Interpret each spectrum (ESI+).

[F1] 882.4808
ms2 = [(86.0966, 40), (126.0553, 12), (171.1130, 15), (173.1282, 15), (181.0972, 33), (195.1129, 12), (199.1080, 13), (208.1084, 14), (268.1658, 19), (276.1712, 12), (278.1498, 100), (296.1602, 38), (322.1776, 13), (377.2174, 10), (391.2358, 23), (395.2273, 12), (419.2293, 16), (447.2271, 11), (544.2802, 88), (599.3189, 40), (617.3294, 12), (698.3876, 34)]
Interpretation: Low-mass fragments fit 171.1130 C8H15N2O2+, 126.0553 C6H8NO2+, 86.0966 C5H12N+. No formula scored well. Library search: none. It comes off at 170 s.

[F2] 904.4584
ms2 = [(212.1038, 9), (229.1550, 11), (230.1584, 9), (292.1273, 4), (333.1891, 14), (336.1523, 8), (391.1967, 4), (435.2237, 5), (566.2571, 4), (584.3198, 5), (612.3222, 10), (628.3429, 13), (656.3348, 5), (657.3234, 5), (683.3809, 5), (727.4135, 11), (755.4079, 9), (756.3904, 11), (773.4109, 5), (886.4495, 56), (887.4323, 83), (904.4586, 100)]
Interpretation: Ion formula probably C42H66N9O11S+. A better scan would help confirm this. (p = 0.73). It comes off at 165 s.
Annotated peaks: 229.1550 C11H21N2O3+; 230.1584 C12H24NOS+; 292.1273 C10H14N9O2+; 886.4495 C42H64N9O10S+ loss of H2O; 887.4323 C42H63N8O11S+ loss of NH3; 904.4586 precursor

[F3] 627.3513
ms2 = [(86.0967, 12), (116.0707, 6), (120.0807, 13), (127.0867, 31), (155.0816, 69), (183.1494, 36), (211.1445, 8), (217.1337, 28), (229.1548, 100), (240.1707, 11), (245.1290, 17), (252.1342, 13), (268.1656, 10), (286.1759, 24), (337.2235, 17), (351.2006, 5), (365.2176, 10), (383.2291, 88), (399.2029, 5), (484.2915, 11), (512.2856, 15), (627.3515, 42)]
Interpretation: Likely Isoleucine, L-prolyl-phenylalanyl-prolylglycyl-prolyl-, CCC(C)C(NC(=O)C1CCCN1C(=O)CNC(=O)C1CCCN1C(=O)C(Cc1ccccc1)NC(=O)C1CCCN1)C(=O)O or a close isomer (C32H46N6O7, [M+H]+). Class: Polypeptides. (p = 0.71). It comes off at 161 s.
Annotated peaks: 86.0967 C5H12N+; 116.0707 C5H10NO2+; 120.0807 C8H10N+; 127.0867 C6H11N2O+; 155.0816 C7H11N2O2+; 183.1494 C10H19N2O+; 211.1445 C11H19N2O2+; 217.1337 C13H17N2O+; 229.1548 C11H21N2O3+; 240.1707 C12H22N3O2+; 245.1290 C14H17N2O2+; 252.1342 C12H18N3O3+; 268.1656 C13H22N3O3+; 286.1759 C13H24N3O4+; 365.2176 C18H29N4O4+; 383.2291 C18H31N4O5+; 399.2029 C21H27N4O4+; 484.2915 C26H38N5O4+; 512.2856 C27H38N5O5+; 627.3515 precursor
Possible structures for C32H46N6O7 [M+H]+ (probability): Isoleucine, L-prolyl-phenylalanyl-prolylglycyl-prolyl-, CCC(C)C(NC(=O)C1CCCN1C(=O)CNC(=O)C1CCCN1C(=O)C(Cc1ccccc1)NC(=O)C1CCCN1)C(=O)O: 71%; CC(C)CC(NC(=O)C1CCCN1C(=O)CNC(=O)C1CCCN1C(=O)C(Cc1ccccc1)NC(=O)C1CCCN1)C(=O)O (in silico): 3%; something else: 26%

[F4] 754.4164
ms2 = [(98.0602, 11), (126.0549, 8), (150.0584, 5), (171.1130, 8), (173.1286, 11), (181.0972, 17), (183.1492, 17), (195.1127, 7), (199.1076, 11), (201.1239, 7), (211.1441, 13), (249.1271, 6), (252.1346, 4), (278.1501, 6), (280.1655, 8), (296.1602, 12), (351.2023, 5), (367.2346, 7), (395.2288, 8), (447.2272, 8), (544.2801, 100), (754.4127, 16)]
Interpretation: Likely formula C35H59N7O9S ([M+H]+, ion C35H60N7O9S+). (p = 0.79). It comes off at 164 s.
Annotated peaks: 98.0602 C5H8NO+; 126.0549 C6H8NO2+; 150.0584 C5H12NO2S+; 171.1130 C8H15N2O2+; 173.1286 C8H17N2O2+; 181.0972 C9H13N2O2+; 183.1492 C10H19N2O+; 195.1127 C10H15N2O2+; 199.1076 C9H15N2O3+; 201.1239 C9H17N2O3+; 211.1441 C11H19N2O2+; 252.1346 C12H18N3O3+; 278.1501 C14H20N3O3+; 280.1655 C14H22N3O3+; 296.1602 C14H22N3O4+; 367.2346 C18H31N4O4+; 447.2272 C19H35N4O6S+; 754.4127 precursor
Possible structures for C35H59N7O9S [M+H]+ (probability): CCC(C)C(NC(=O)C1CCCN1)C(=O)N1CCCC1C(=O)N1CCCC1C(=O)NC(C(=O)NC(C(=O)NC(CCSC)C(=O)O)C(C)C)C(C)O (in silico): 11%; something else: 89%

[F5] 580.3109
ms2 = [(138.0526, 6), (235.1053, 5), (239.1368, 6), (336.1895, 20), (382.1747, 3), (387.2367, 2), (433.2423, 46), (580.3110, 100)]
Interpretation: Likely CC(C)C(N)C(=O)NC(C(=O)N1CCCC1C(=O)N1CCCC1C(=O)NC(Cc1ccccc1)C(=O)O)C(C)C or a close isomer (C29H43N5O6, [M+Na]+). Class: Polypeptides. (p = 0.78). It comes off at 164 s.
Annotated peaks: 138.0526 C5H9NNaO2+; 235.1053 C10H16N2NaO3+; 239.1368 C10H20N2NaO3+; 336.1895 C15H27N3NaO4+; 382.1747 C19H25N3NaO4+; 387.2367 C19H32N4NaO3+; 433.2423 C20H34N4NaO5+; 580.3110 precursor
Possible structures for C29H43N5O6 [M+Na]+ (probability): CC(C)C(N)C(=O)NC(C(=O)N1CCCC1C(=O)N1CCCC1C(=O)NC(Cc1ccccc1)C(=O)O)C(C)C: 78%; something else: 22%

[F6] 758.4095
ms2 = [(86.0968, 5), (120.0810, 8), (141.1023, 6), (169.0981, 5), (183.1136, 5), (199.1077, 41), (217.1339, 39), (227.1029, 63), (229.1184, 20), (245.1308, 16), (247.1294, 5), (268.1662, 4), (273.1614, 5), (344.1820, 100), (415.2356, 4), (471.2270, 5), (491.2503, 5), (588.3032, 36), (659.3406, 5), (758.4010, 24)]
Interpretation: Likely formula C37H55N7O10 ([M+H]+, ion C37H56N7O10+). (p = 0.82). It comes off at 171 s.
Annotated peaks: 86.0968 C5H12N+; 120.0810 C8H10N+; 141.1023 C7H13N2O+; 169.0981 C8H13N2O2+; 183.1136 C9H15N2O2+; 199.1077 C9H15N2O3+; 217.1339 C13H17N2O+; 227.1029 C10H15N2O4+; 229.1184 C10H17N2O4+; 268.1662 C13H22N3O3+; 491.2503 C24H35N4O7+; 588.3032 C29H42N5O8+; 659.3406 C32H47N6O9+ loss of C5H9NO; 758.4010 precursor
Possible structures for C37H55N7O10 [M+H]+ (probability): CC(NC(=O)C(N)C(C)C)C(=O)N1CCCC1C(=O)NC(Cc1ccccc1)C(=O)N1CCCC1C(=O)NC(CCC(=O)O)C(=O)NC(C(=O)O)C(C)C (in silico): 15%; something else: 85%

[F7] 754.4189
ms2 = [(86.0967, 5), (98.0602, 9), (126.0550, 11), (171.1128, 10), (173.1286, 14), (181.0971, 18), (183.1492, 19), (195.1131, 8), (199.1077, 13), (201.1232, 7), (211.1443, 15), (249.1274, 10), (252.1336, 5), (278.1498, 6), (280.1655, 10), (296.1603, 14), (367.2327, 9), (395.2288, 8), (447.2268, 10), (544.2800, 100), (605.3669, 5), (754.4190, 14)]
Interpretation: Likely formula C35H59N7O9S ([M+H]+, ion C35H60N7O9S+). (p = 0.79). It comes off at 166 s.
Annotated peaks: 86.0967 C5H12N+; 98.0602 C5H8NO+; 126.0550 C6H8NO2+; 171.1128 C8H15N2O2+; 173.1286 C8H17N2O2+; 181.0971 C9H13N2O2+; 183.1492 C10H19N2O+; 195.1131 C10H15N2O2+; 199.1077 C9H15N2O3+; 201.1232 C9H17N2O3+; 211.1443 C11H19N2O2+; 252.1336 C12H18N3O3+; 278.1498 C14H20N3O3+; 280.1655 C14H22N3O3+; 296.1603 C14H22N3O4+; 367.2327 C17H35O8+; 447.2268 C19H35N4O6S+; 754.4190 precursor
Possible structures for C35H59N7O9S [M+H]+ (probability): CCC(C)C(NC(=O)C1CCCN1)C(=O)N1CCCC1C(=O)N1CCCC1C(=O)NC(C(=O)NC(C(=O)NC(CCSC)C(=O)O)C(C)C)C(C)O (in silico): 11%; something else: 89%

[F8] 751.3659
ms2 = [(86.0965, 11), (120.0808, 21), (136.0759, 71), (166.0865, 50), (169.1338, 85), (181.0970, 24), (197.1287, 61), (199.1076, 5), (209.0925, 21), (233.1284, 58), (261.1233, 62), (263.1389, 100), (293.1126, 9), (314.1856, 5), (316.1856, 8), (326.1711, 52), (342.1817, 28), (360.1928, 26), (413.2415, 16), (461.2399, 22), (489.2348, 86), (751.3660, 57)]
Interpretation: Likely CC(C)C(NC(=O)C1CCCN1C(=O)C(N)Cc1ccc(O)cc1)C(=O)NC(CCC(=O)O)C(=O)N1CCCC1C(=O)NC(Cc1ccccc1)C(=O)O or a close isomer (C38H50N6O10, [M+H]+). Class: Carboxylic acids and derivatives. (p = 0.79). It comes off at 168 s.
Annotated peaks: 86.0965 C5H12N+; 120.0808 C8H10N+; 136.0759 C8H10NO+; 166.0865 C9H12NO2+; 169.1338 C9H17N2O+; 181.0970 C9H13N2O2+; 197.1287 C10H17N2O2+; 199.1076 C9H15N2O3+; 209.0925 C10H13N2O3+; 233.1284 C13H17N2O2+; 261.1233 C14H17N2O3+; 263.1389 C14H19N2O3+; 293.1126 C14H17N2O5+; 314.1856 C18H24N3O2+; 326.1711 C15H24N3O5+; 342.1817 C19H24N3O3+; 360.1928 C19H26N3O4+; 489.2348 C24H33N4O7+; 751.3660 precursor
Possible structures for C38H50N6O10 [M+H]+ (probability): CC(C)C(NC(=O)C1CCCN1C(=O)C(N)Cc1ccc(O)cc1)C(=O)NC(CCC(=O)O)C(=O)N1CCCC1C(=O)NC(Cc1ccccc1)C(=O)O: 79%; something else: 21%

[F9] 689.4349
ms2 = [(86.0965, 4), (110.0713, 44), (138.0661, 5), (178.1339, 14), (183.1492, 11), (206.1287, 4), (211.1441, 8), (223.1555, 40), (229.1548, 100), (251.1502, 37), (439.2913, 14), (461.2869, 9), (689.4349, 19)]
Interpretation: [M+H]+ of C34H56N8O7; a weak lead is CC(C)CC(NC(=O)C1CCCN1C(=O)C(CC(C)C)NC(=O)C1CCCN1C(=O)C(CC(C)C)NC(=O)C(N)Cc1cnc[nH]1)C(=O)O or something close to it. (p = 0.51). It comes off at 166 s.
Annotated peaks: 86.0965 C5H12N+; 110.0713 C5H8N3+; 138.0661 C6H8N3O+; 178.1339 C10H16N3+; 183.1492 C10H19N2O+; 206.1287 C11H16N3O+; 211.1441 C11H19N2O2+; 223.1555 C11H19N4O+; 229.1548 C11H21N2O3+; 251.1502 C12H19N4O2+; 439.2913 C22H39N4O5+; 461.2869 C23H37N6O4+; 689.4349 precursor
Possible structures for C34H56N8O7 [M+H]+ (probability): CC(C)CC(NC(=O)C1CCCN1C(=O)C(CC(C)C)NC(=O)C1CCCN1C(=O)C(CC(C)C)NC(=O)C(N)Cc1cnc[nH]1)C(=O)O: 31%; CC(C)CC(N)C(=O)NC(Cc1cnc[nH]1)C(=O)NC(CC(C)C)C(=O)N1CCCC1C(=O)NC(CC(C)C)C(=O)N1CCCC1C(=O)O: 4%; something else: 65%

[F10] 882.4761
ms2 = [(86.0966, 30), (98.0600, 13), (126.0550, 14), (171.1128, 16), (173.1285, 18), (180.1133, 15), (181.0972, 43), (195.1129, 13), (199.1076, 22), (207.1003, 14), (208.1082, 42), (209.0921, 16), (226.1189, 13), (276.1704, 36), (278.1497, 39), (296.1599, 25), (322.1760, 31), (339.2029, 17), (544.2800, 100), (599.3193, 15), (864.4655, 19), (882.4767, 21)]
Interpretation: Mass differences fit H2O to 864.4655. Low-mass fragments fit 173.1285 C8H17N2O2+, 171.1128 C8H15N2O2+, 126.0550 C6H8NO2+, 98.0600 C5H8NO+, 86.0966 C5H12N+. No formula scored well. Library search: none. It comes off at 165 s.

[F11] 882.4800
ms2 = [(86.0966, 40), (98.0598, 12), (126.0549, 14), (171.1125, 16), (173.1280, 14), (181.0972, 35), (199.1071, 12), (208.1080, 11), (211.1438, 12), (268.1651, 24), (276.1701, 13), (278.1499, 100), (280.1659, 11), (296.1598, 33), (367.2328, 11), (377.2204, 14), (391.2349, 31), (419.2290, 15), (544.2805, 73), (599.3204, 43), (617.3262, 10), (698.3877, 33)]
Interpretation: Low-mass fragments fit 126.0549 C6H8NO2+, 98.0598 C5H8NO+, 86.0966 C5H12N+. No formula scored well. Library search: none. It comes off at 171 s.

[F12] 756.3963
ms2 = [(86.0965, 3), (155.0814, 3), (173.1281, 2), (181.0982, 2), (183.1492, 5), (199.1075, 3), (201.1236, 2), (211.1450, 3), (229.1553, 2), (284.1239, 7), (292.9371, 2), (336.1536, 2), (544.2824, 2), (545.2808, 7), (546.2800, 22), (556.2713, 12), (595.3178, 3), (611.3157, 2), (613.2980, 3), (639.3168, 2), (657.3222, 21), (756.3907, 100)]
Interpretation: Low-mass fragments fit 155.0814 C7H11N2O2+, 86.0965 C5H12N+. No formula scored well. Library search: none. It comes off at 161 s.

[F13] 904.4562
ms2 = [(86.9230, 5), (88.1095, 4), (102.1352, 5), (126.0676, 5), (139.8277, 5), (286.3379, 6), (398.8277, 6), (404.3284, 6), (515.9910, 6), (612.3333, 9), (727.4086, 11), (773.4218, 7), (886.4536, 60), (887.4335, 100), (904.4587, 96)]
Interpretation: Ion formula probably C42H66N9O11S+. A better scan would help confirm this. (p = 0.68). It comes off at 167 s.
Annotated peaks: 887.4335 C42H63N8O11S+ loss of NH3; 904.4587 precursor

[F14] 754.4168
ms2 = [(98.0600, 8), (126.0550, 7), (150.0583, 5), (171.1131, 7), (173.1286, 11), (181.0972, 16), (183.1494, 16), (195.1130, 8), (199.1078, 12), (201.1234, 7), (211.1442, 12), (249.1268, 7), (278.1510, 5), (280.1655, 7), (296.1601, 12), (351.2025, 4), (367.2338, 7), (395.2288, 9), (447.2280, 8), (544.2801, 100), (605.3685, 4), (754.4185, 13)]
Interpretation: Likely formula C35H59N7O9S ([M+H]+, ion C35H60N7O9S+). (p = 0.79). It comes off at 168 s.
Annotated peaks: 98.0600 C5H8NO+; 126.0550 C6H8NO2+; 150.0583 C5H12NO2S+; 171.1131 C8H15N2O2+; 173.1286 C8H17N2O2+; 181.0972 C9H13N2O2+; 183.1494 C10H19N2O+; 195.1130 C10H15N2O2+; 199.1078 C9H15N2O3+; 201.1234 C9H17N2O3+; 211.1442 C11H19N2O2+; 278.1510 C14H20N3O3+; 280.1655 C14H22N3O3+; 296.1601 C14H22N3O4+; 447.2280 C19H35N4O6S+; 754.4185 precursor
Possible structures for C35H59N7O9S [M+H]+ (probability): CCC(C)C(NC(=O)C1CCCN1)C(=O)N1CCCC1C(=O)N1CCCC1C(=O)NC(C(=O)NC(C(=O)NC(CCSC)C(=O)O)C(C)C)C(C)O (in silico): 11%; something else: 89%

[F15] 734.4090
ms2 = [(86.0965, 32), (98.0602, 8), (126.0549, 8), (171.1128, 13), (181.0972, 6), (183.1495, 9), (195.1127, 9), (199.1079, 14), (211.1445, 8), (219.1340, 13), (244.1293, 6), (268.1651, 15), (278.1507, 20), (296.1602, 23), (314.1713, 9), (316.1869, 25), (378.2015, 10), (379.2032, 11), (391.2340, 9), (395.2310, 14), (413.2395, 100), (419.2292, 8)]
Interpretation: Ion formula probably C35H56N7O10+. (p = 0.55). It comes off at 161 s.
Annotated peaks: 86.0965 C5H12N+; 98.0602 C5H8NO+; 126.0549 C6H8NO2+; 171.1128 C8H15N2O2+; 181.0972 C9H13N2O2+; 183.1495 C10H19N2O+; 195.1127 C10H15N2O2+; 199.1079 C9H15N2O3+; 211.1445 C11H19N2O2+; 219.1340 C9H19N2O4+; 244.1293 C10H18N3O4+; 268.1651 C13H22N3O3+; 278.1507 C14H20N3O3+; 296.1602 C14H22N3O4+; 314.1713 C14H24N3O5+; 316.1869 C14H26N3O5+; 379.2032 C23H27N2O3+

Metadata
The study covers: Pseudomonas, Bacillus
Instrument: Q Exactive
Sample: medium: LB agar; time: 96 h
Study: Pseud Bac timecourse 2
